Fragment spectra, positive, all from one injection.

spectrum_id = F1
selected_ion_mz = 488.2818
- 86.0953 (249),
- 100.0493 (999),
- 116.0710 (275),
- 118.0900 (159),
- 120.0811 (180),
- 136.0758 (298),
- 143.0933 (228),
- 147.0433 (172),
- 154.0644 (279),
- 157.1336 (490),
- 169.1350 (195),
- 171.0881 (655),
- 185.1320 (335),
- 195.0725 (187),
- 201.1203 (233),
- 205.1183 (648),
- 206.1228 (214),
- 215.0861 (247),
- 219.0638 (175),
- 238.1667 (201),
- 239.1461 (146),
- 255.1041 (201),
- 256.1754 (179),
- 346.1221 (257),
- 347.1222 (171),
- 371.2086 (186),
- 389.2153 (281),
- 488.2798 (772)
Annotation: Low-mass fragments fit 120.0811 C8H10N+, 116.0710 C5H10NO2+, 100.0493 C3H6N3O+, 86.0953 C5H12N+. No formula scored well. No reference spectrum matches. RT 187 s.

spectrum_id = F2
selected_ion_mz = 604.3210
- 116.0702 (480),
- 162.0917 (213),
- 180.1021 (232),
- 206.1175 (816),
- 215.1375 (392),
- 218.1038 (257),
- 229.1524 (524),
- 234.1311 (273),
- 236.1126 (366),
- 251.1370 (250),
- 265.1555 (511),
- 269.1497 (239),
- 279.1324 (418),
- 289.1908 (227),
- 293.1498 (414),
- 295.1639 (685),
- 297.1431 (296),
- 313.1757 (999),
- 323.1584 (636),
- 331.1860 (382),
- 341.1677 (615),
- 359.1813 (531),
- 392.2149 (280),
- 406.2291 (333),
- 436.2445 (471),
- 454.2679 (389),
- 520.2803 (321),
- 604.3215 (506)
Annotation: Low-mass fragments fit 116.0702 C5H10NO2+. No formula scored well. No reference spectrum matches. RT 188 s.

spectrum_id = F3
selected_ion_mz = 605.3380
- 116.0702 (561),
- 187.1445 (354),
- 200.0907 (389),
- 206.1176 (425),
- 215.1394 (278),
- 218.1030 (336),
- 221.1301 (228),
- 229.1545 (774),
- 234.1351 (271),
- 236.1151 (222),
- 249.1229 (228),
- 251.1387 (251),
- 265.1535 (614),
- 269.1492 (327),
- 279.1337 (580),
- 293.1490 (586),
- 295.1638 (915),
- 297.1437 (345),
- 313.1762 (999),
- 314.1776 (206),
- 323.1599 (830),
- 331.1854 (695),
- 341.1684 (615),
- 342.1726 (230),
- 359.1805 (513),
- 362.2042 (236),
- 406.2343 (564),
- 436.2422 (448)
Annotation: C27H49N4O11+; most likely C27H48N4O11 as [M+H]+. No structure assigned. RT 189 s.
Peaks: m/z 116.0702 C5H10NO2+; m/z 187.1445 C9H19N2O2+; m/z 200.0907 C9H14NO4+; m/z 206.1176 C12H16NO2+; m/z 215.1394 C10H19N2O3+; m/z 218.1030 C9H16NO5+; m/z 221.1301 C17H17+; m/z 229.1545 C11H21N2O3+; m/z 249.1229 C13H17N2O3+; m/z 251.1387 C13H19N2O3+; m/z 265.1535 C14H21N2O3+; m/z 269.1492 C13H21N2O4+; m/z 279.1337 C14H19N2O4+; m/z 293.1490 C15H21N2O4+; m/z 295.1638 C15H23N2O4+; m/z 297.1437 C14H21N2O5+; m/z 313.1762 C15H25N2O5+; m/z 323.1599 C16H23N2O5+; m/z 331.1854 C15H27N2O6+; m/z 359.1805 C16H27N2O7+

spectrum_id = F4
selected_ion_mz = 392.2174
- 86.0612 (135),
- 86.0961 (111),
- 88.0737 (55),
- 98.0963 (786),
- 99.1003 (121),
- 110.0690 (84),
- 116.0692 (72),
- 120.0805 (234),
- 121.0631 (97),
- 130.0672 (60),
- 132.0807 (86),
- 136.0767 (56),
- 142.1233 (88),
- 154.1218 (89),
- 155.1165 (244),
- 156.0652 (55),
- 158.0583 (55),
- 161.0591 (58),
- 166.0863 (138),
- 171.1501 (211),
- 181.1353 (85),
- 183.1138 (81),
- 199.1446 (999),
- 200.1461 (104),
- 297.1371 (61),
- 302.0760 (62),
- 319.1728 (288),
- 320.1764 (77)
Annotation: Ion formula probably C20H30N3O5+. A better scan would help confirm this. RT 190 s.
Peaks: m/z 86.0961 C5H12N+; m/z 98.0963 C6H12N+; m/z 116.0692 C5H10NO2+; m/z 120.0805 C8H10N+; m/z 132.0807 C9H10N+; m/z 142.1233 C8H16NO+; m/z 154.1218 C9H16NO+; m/z 155.1165 C8H15N2O+; m/z 156.0652 C7H10NO3+; m/z 158.0583 C10H8NO+; m/z 161.0591 C10H9O2+; m/z 166.0863 C9H12NO2+; m/z 171.1501 C9H19N2O+; m/z 183.1138 C9H15N2O2+; m/z 199.1446 C10H19N2O2+

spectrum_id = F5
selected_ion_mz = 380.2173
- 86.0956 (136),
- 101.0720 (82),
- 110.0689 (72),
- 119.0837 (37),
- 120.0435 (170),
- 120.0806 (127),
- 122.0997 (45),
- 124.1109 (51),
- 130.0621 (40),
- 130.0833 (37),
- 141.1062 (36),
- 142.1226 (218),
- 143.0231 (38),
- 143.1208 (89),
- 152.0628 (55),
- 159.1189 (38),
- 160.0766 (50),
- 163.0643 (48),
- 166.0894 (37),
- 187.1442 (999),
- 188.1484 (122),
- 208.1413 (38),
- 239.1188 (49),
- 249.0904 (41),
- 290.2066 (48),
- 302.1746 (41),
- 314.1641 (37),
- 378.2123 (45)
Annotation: [M+H]+ of C19H29N3O5; a weak lead is Thr-Ile-Phe, CCC(C)C(NC(=O)C(N)C(C)O)C(=O)NC(Cc1ccccc1)C(=O)O or something close to it. A better scan would help confirm this. RT 192 s.
Possible structures for C19H29N3O5 [M+H]+ (probability): Thr-Ile-Phe, CCC(C)C(NC(=O)C(N)C(C)O)C(=O)NC(Cc1ccccc1)C(=O)O: 0.07; Ile-Thr-Phe, CCC(C)C(N)C(=O)NC(C(=O)NC(Cc1ccccc1)C(=O)O)C(C)O: 0.04; Leu-Thr-Phe, CC(C)CC(N)C(=O)NC(C(=O)NC(Cc1ccccc1)C(=O)O)C(C)O: 0.04; Thr-Leu-Phe, CC(C)CC(NC(=O)C(N)C(C)O)C(=O)NC(Cc1ccccc1)C(=O)O: 0.03; not listed: 0.82
Peaks: m/z 86.0956 C5H12N+; m/z 120.0435 C7H6NO+; m/z 120.0806 C8H10N+; m/z 124.1109 C8H14N+; m/z 142.1226 C8H16NO+; m/z 160.0766 C10H10NO+; m/z 187.1442 C9H19N2O2+; m/z 302.1746 C18H24NO3+

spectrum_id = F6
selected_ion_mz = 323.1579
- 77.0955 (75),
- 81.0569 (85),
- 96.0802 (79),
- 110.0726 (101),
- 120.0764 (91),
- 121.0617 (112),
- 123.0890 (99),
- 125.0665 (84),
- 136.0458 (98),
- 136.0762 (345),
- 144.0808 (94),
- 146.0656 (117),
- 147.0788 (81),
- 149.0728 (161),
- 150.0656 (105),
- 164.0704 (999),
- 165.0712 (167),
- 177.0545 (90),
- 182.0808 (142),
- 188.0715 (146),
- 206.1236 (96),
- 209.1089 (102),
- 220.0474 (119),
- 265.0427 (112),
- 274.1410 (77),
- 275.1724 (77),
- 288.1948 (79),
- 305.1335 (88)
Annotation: Ion formula probably C16H23N2O5+. A better scan would help confirm this. RT 193 s.
Peaks: m/z 96.0802 C6H10N+; m/z 121.0617 C3H9N2O3+; m/z 136.0762 C8H10NO+; m/z 144.0808 C10H10N+; m/z 147.0788 C10H11O+; m/z 164.0704 C9H10NO2+; m/z 177.0545 C10H9O3+; m/z 182.0808 C9H12NO3+; m/z 188.0715 C11H10NO2+

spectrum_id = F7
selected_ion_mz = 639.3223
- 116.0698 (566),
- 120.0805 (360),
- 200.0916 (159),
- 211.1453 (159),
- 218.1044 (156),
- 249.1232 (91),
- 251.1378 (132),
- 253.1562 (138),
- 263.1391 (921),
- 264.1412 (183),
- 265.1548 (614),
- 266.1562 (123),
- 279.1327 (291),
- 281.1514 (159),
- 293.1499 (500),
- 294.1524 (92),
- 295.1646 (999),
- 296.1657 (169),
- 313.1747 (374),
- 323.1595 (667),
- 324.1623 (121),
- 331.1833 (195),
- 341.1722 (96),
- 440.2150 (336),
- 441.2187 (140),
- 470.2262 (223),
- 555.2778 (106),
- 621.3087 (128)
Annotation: C30H47N4O11+; most likely C30H46N4O11 as [M+H]+. No structure assigned. RT 193 s.
Possible structures for C30H46N4O11 [M+H]+ (probability): CC(C)CC(NC(=O)C(NCC(=O)C(O)C(O)C(O)CO)C(C)O)C(=O)NC(Cc1ccccc1)C(=O)N1CCCC1C(=O)O (in silico): 0.11; CCC(C)C(NC(=O)C(NCC(=O)C(O)C(O)C(O)CO)C(C)O)C(=O)NC(Cc1ccccc1)C(=O)N1CCCC1C(=O)O (in silico): 0.06; not listed: 0.83
Peaks: m/z 116.0698 C5H10NO2+; m/z 120.0805 C8H10N+; m/z 200.0916 C9H14NO4+; m/z 211.1453 C11H19N2O2+; m/z 249.1232 C13H17N2O3+; m/z 251.1378 C13H19N2O3+; m/z 263.1391 C14H19N2O3+; m/z 265.1548 C14H21N2O3+; m/z 279.1327 C14H19N2O4+; m/z 293.1499 C15H21N2O4+; m/z 295.1646 C15H23N2O4+; m/z 313.1747 C15H25N2O5+; m/z 323.1595 C16H23N2O5+; m/z 621.3087 C30H45N4O10+

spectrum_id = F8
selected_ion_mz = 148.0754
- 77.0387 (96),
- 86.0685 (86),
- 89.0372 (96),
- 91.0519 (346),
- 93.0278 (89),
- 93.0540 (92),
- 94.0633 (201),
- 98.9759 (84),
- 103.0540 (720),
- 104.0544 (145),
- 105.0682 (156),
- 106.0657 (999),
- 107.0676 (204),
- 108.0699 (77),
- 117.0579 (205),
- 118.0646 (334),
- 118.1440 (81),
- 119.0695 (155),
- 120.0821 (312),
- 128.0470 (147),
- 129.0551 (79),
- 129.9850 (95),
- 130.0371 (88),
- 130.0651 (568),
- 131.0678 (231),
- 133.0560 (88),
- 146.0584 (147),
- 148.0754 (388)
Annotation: C9H10NO+; most likely C9H9NO as [M+H]+. No structure assigned. A better scan would help confirm this. RT 194 s.
Possible structures for C9H9NO [M+H]+ (probability): Indole-3-carbinol, OCc1c[nH]c2ccccc12: 0.10; 2,5-dimethylphenyl isocyanate, Cc1ccc(C)c(N=C=O)c1: 0.03; not listed: 0.87
Peaks: m/z 77.0387 C6H5+; m/z 89.0372 C7H5+; m/z 103.0540 C8H7+; m/z 106.0657 C7H8N+; m/z 118.0646 C8H8N+; m/z 130.0651 C9H8N+; m/z 148.0754 C9H10NO+ (precursor)

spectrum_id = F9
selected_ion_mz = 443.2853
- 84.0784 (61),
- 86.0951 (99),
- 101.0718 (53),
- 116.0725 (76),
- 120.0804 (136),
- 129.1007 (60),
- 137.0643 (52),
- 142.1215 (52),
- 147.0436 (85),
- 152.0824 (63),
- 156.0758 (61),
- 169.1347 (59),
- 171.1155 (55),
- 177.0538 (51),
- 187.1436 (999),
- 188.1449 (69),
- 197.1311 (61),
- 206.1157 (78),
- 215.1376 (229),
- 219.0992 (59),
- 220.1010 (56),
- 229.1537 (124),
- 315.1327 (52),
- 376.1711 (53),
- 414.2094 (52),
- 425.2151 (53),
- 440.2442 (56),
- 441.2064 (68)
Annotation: Ion formula probably C21H39N4O6+. RT 194 s.
Peaks: m/z 86.0951 C5H12N+; m/z 101.0718 C4H9N2O+; m/z 120.0804 C8H10N+; m/z 129.1007 C6H13N2O+; m/z 142.1215 C8H16NO+; m/z 147.0436 C9H7O2+; m/z 156.0758 C6H10N3O2+; m/z 171.1155 C13H15+; m/z 177.0538 C10H9O3+; m/z 187.1436 C9H19N2O2+; m/z 197.1311 C15H17+; m/z 215.1376 C10H19N2O3+; m/z 229.1537 C11H21N2O3+

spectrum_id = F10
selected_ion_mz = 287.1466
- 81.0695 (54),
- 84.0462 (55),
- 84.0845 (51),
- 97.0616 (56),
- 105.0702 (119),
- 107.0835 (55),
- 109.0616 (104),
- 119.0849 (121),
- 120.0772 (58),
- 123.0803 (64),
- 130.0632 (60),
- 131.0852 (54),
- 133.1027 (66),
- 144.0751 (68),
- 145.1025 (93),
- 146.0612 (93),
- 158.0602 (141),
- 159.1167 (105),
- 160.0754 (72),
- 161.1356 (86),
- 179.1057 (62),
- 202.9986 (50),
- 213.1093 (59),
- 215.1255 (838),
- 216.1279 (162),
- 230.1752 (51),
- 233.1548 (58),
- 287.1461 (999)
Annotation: C12H24NaO6+; most likely C12H24O6 as [M+Na]+. No structure assigned. A better scan would help confirm this. RT 196 s.
Possible structures for C12H24O6 [M+Na]+ (probability): 3-[2-[2-(2-propoxyethoxy)ethoxy]ethoxy]propanoic acid, CCCOCCOCCOCCOCCC(=O)O: 0.23; CC(O)COC(C)COC(C)COC(C)C(=O)O (in silico): 0.04; CC(C)OCCOCCOCCOCCC(=O)O: 0.03; not listed: 0.70
Peaks: m/z 81.0695 C6H9+; m/z 97.0616 C4H10NaO+; m/z 105.0702 C8H9+; m/z 109.0616 C5H10NaO+; m/z 119.0849 C9H11+; m/z 123.0803 C8H11O+; m/z 131.0852 C10H11+; m/z 179.1057 C11H15O2+; m/z 213.1093 C9H18NaO4+; m/z 287.1461 C12H24NaO6+ (precursor)

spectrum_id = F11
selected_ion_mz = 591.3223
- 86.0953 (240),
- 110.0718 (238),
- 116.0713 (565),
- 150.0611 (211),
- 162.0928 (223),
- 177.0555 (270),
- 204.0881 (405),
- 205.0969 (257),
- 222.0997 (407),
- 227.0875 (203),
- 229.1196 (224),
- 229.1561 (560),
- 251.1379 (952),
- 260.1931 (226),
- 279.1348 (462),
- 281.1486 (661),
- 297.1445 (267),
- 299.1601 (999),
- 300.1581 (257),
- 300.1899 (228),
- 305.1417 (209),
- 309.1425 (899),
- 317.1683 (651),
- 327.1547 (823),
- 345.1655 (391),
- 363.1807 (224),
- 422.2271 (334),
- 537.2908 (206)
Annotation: Ion formula probably C26H47N4O11+. RT 197 s.
Peaks: m/z 86.0953 C5H12N+; m/z 110.0718 C5H8N3+; m/z 116.0713 C5H10NO2+; m/z 177.0555 C10H9O3+; m/z 205.0969 C11H13N2O2+; m/z 227.0875 C6H15N2O7+; m/z 251.1379 C13H19N2O3+; m/z 279.1348 C14H19N2O4+; m/z 281.1486 C14H21N2O4+; m/z 297.1445 C14H21N2O5+; m/z 299.1601 C14H23N2O5+; m/z 300.1581 C18H22NO3+; m/z 300.1899 C14H26N3O4+; m/z 309.1425 C15H21N2O5+; m/z 327.1547 C15H23N2O6+; m/z 345.1655 C15H25N2O7+; m/z 537.2908 C26H41N4O8+

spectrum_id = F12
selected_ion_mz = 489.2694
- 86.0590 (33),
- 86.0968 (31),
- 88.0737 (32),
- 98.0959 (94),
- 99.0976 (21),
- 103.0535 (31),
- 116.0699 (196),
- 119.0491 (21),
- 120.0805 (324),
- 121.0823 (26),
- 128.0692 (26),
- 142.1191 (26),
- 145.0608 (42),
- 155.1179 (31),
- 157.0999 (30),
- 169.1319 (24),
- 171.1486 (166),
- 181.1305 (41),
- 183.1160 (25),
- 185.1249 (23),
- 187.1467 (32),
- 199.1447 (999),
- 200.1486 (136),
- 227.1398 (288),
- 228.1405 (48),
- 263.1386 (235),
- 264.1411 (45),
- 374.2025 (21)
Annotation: Ion formula probably C25H37N4O6+. RT 202 s.
Peaks: m/z 98.0959 C6H12N+; m/z 116.0699 C5H10NO2+; m/z 120.0805 C8H10N+; m/z 145.0608 C5H9N2O3+; m/z 171.1486 C9H19N2O+; m/z 181.1305 C5H17N4O3+; m/z 199.1447 C10H19N2O2+; m/z 227.1398 C11H19N2O3+; m/z 263.1386 C14H19N2O3+

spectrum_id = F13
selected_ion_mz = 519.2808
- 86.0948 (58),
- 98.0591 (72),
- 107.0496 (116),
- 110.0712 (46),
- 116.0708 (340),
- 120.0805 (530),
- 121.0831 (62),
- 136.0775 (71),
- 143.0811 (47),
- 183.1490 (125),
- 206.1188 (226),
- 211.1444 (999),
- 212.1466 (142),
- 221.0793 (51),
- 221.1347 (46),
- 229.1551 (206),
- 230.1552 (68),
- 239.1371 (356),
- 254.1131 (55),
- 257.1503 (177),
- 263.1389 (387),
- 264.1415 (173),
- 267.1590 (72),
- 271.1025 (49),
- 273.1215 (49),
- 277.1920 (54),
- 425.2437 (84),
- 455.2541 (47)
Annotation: C26H39N4O7+; most likely C26H38N4O7 as [M+H]+. No structure assigned. RT 202 s.
Peaks: m/z 86.0948 C5H12N+; m/z 98.0591 C5H8NO+; m/z 107.0496 C7H7O+; m/z 110.0712 C5H8N3+; m/z 116.0708 C5H10NO2+; m/z 120.0805 C8H10N+; m/z 143.0811 C6H11N2O2+; m/z 183.1490 C10H19N2O+; m/z 211.1444 C11H19N2O2+; m/z 221.0793 C12H13O4+; m/z 229.1551 C11H21N2O3+; m/z 230.1552 C15H20NO+; m/z 239.1371 C12H19N2O3+; m/z 254.1131 C11H16N3O4+; m/z 257.1503 C12H21N2O4+; m/z 263.1389 C14H19N2O3+; m/z 271.1025 C10H15N4O5+; m/z 273.1215 C15H17N2O3+; m/z 425.2437 C25H33N2O4+

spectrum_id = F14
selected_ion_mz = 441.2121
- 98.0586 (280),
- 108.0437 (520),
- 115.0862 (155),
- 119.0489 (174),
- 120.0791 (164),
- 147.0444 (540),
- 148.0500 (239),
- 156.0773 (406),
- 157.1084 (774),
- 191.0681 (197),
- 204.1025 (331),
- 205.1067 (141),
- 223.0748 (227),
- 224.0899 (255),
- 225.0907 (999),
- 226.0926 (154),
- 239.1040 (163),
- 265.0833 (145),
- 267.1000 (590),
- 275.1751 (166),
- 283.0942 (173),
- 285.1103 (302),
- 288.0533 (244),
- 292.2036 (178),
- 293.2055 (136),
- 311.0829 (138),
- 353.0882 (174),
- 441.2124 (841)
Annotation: Low-mass fragments fit 115.0862 C5H11N2O+. No formula scored well. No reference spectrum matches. RT 203 s.

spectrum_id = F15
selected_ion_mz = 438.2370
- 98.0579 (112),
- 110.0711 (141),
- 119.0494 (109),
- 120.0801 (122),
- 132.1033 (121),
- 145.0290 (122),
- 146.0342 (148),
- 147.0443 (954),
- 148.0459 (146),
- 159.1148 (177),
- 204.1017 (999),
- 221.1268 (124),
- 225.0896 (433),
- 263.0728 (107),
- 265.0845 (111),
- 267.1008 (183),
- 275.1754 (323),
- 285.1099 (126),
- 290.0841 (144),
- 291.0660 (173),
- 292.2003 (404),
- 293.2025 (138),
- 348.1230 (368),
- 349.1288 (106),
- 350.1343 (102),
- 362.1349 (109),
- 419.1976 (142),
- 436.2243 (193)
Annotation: Likely Dicoumaroyl Spermidine, O=C(C=Cc1ccc(O)cc1)NCCCCNCCCNC(=O)C=Cc1ccc(O)cc1 or a close isomer (C25H31N3O4, [M+H]+). RT 203 s.
Possible structures for C25H31N3O4 [M+H]+ (probability): Dicoumaroyl Spermidine, O=C(C=Cc1ccc(O)cc1)NCCCCNCCCNC(=O)C=Cc1ccc(O)cc1: 0.46; O=C1CC(c2ccc(O)cc2)NCCCN(C(=O)C=Cc2ccc(O)cc2)CCCCN1: 0.18; not listed: 0.36
Peaks: m/z 110.0711 C5H8N3+; m/z 119.0494 C8H7O+; m/z 120.0801 C8H10N+; m/z 145.0290 C9H5O2+; m/z 146.0342 C7H4N3O+; m/z 147.0443 C9H7O2+; m/z 204.1017 C12H14NO2+; m/z 221.1268 C12H17N2O2+; m/z 225.0896 C15H13O2+; m/z 265.0845 C17H13O3+; m/z 267.1008 C17H15O3+; m/z 275.1754 C16H23N2O2+; m/z 292.2003 C16H26N3O2+

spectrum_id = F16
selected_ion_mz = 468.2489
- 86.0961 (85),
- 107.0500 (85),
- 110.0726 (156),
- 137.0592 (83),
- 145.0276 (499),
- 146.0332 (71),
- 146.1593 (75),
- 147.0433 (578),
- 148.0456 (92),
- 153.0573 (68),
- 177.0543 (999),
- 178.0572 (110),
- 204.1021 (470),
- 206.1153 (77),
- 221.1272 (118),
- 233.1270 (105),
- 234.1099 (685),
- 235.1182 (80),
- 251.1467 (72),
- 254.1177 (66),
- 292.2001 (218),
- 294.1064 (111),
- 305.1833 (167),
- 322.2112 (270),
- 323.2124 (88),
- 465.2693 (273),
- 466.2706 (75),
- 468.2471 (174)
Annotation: [M+H]+ of C26H33N3O5; a weak lead is COc1cc(C=CC(=O)NCCCCNCCCNC(=O)C=Cc2ccc(O)cc2)ccc1O or something close to it. RT 205 s.
Possible structures for C26H33N3O5 [M+H]+ (probability): COc1cc(C=CC(=O)NCCCCNCCCNC(=O)C=Cc2ccc(O)cc2)ccc1O: 0.06; COc1cc(C=CC(=O)NCCCNCCCCNC(=O)C=Cc2ccc(O)cc2)ccc1O: 0.05; COc1cc(C=CC(=O)N(CCCCN)CCCNC(=O)C=Cc2ccc(O)cc2)ccc1O: 0.04; COc1cc(C=CC(=O)N(CCCN)CCCCNC(=O)C=Cc2ccc(O)cc2)ccc1O: 0.04; COc1cc(C=CC(=O)NCCCN(CCCCN)C(=O)C=Cc2ccc(O)cc2)ccc1O: 0.03; not listed: 0.78
Peaks: m/z 86.0961 C5H12N+; m/z 107.0500 C7H7O+; m/z 137.0592 C8H9O2+; m/z 145.0276 C9H5O2+; m/z 147.0433 C9H7O2+; m/z 177.0543 C10H9O3+; m/z 204.1021 C12H14NO2+; m/z 206.1153 C12H16NO2+; m/z 221.1272 C12H17N2O2+; m/z 233.1270 C13H17N2O2+; m/z 234.1099 C13H16NO3+; m/z 254.1177 C16H16NO2+; m/z 292.2001 C16H26N3O2+; m/z 294.1064 C13H16N3O5+; m/z 305.1833 C17H25N2O3+; m/z 322.2112 C17H28N3O3+; m/z 468.2471 C26H34N3O5+ (precursor)

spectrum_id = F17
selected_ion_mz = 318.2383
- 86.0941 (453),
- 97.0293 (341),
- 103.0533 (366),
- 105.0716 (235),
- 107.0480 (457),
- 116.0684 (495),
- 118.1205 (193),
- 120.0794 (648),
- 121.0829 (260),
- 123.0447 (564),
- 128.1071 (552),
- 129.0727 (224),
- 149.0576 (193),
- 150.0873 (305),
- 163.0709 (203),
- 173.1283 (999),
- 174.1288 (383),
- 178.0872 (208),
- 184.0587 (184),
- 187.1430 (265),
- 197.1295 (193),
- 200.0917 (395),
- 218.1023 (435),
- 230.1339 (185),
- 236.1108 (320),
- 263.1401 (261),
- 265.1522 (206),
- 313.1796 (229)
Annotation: Low-mass fragments fit 97.0293 C5H5O2+. No formula scored well. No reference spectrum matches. RT 205 s.

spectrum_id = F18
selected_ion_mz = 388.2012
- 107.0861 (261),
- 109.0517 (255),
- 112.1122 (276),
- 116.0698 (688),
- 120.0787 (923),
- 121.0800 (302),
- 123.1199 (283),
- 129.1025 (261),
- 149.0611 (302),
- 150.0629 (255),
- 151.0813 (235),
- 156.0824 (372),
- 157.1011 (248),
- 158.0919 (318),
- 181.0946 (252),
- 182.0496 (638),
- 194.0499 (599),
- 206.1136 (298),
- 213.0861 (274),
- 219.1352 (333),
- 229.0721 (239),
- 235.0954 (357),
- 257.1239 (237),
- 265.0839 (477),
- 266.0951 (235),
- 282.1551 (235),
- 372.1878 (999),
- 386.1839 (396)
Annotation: Low-mass fragments fit 157.1011 C12H13+, 116.0698 C5H10NO2+, 112.1122 C7H14N+, 107.0861 C8H11+. No formula scored well. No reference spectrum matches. RT 205 s.

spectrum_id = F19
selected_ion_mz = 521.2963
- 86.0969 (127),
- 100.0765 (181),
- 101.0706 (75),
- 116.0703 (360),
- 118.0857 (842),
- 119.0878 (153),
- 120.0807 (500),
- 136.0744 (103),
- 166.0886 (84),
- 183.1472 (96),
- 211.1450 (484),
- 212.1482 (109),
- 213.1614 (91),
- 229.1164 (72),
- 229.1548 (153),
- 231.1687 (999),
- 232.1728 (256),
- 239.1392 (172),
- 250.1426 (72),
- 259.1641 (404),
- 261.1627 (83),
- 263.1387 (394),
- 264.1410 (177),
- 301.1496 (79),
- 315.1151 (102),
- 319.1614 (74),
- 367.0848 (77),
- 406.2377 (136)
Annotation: Ion formula probably C26H41N4O7+. RT 207 s.
Peaks: m/z 86.0969 C5H12N+; m/z 100.0765 C5H10NO+; m/z 101.0706 C4H9N2O+; m/z 116.0703 C5H10NO2+; m/z 118.0857 C5H12NO2+; m/z 120.0807 C8H10N+; m/z 136.0744 C8H10NO+; m/z 183.1472 C10H19N2O+; m/z 211.1450 C11H19N2O2+; m/z 229.1164 C10H17N2O4+; m/z 229.1548 C11H21N2O3+; m/z 231.1687 C11H23N2O3+; m/z 239.1392 C12H19N2O3+; m/z 250.1426 C14H20NO3+; m/z 259.1641 C12H23N2O4+; m/z 261.1627 C20H21+; m/z 263.1387 C14H19N2O3+; m/z 301.1496 C12H21N4O5+; m/z 319.1614 C12H23N4O6+

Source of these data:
Sample origin: Mus musculus
Instrument: maXis
Sample: treatment: drinking water only (control); method: C18 reverse phase, positive ESI LC-MS/MS; time: day after treatment: d18; treatment stage: Post-treatment; material: feces
